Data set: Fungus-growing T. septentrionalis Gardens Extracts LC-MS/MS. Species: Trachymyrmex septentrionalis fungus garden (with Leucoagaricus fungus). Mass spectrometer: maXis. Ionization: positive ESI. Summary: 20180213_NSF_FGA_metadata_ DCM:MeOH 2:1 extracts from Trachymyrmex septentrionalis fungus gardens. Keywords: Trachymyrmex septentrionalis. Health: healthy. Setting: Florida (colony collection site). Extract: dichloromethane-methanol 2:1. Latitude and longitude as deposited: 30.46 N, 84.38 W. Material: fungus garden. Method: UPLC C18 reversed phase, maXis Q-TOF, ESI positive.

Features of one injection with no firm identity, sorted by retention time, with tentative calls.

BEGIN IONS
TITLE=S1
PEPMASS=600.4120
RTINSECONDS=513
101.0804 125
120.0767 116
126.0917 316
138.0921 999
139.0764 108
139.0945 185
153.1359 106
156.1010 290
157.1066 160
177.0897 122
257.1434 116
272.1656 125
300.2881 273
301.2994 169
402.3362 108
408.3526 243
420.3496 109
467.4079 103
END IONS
Mass differences fit C6H12O6 to 420.3496. By mass alone: 138.0921 C8H12NO+.

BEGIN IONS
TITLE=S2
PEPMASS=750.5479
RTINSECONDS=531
101.0738 77
137.1290 69
138.9477 75
149.1277 115
181.1606 68
187.1104 65 C11H16NaO+
215.1501 68
288.1010 79
288.1574 113
289.2073 83
290.1785 104
316.1647 97
334.1718 179
589.4230 72
602.4396 129 C34H61NNaO6+
603.4512 97 C33H63O9+
735.7491 69
750.5493 999 C41H77NNaO9+ precursor
END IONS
Ion formula C41H77NNaO9+; adduct and structure open. Likely class: Sphingolipids. This ion alone may not settle the call. Estimated probability 0.93.

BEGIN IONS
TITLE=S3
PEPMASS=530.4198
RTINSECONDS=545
109.1009 111 C8H13+
120.0449 999 C7H6NO+
121.1104 130
138.0538 542 C7H8NO2+
156.1438 115
161.1338 199 C12H17+
164.0730 137
209.1974 155
231.2173 122
235.0515 103
361.7982 116
366.3908 115
375.3452 112 C22H47O4+
386.3459 122
393.3689 115
473.3621 105 C30H49O4+
512.4019 187
513.4183 295 C33H55NO3+•
END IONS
Best ion formula, uncertain: C33H56NO4+. Estimated probability 0.58.

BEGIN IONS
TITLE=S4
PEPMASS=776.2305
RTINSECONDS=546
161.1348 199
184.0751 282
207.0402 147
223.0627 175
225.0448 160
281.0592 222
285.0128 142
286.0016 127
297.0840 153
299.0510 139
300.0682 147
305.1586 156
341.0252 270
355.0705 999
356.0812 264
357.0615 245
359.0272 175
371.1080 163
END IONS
Likely siloxane background ion. This scan alone may not settle the call. Estimated probability 0.93.

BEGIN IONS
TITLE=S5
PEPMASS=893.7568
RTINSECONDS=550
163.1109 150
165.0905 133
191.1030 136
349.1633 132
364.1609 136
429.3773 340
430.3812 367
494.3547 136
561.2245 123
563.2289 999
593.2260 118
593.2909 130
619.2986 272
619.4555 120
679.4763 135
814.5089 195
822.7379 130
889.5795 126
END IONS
Best ion formula, uncertain: C58H101O6+. Much of the strong signal is not assigned to this ion.

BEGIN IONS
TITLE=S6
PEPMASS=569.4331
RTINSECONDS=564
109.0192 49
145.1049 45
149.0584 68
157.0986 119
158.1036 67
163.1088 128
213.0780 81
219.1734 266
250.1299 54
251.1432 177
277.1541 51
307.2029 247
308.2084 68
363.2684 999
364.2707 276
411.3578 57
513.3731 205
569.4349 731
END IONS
Mass differences fit C4H8 to 513.3731. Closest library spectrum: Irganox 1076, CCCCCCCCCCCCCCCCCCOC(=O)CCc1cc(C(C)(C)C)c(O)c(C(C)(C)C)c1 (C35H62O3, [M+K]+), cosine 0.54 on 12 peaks; too weak to name it.

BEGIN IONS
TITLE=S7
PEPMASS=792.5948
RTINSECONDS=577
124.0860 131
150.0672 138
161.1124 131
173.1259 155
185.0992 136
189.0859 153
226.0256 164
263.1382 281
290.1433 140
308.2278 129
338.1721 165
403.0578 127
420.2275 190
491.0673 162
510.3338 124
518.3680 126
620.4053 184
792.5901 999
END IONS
Best ion formula, uncertain: C44H83NNaO9+. This ion alone may not settle the call.

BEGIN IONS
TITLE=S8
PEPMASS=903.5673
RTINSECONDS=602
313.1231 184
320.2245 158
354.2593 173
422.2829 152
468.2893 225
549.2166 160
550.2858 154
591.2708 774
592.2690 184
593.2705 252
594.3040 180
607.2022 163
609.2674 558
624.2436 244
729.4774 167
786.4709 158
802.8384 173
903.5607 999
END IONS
Unassigned.

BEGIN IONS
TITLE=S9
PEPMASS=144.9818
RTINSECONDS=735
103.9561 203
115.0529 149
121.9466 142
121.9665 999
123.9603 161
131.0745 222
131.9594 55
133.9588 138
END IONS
Likely inorganic or metal-containing ion. This scan alone may not settle the call. Estimated probability 0.58.
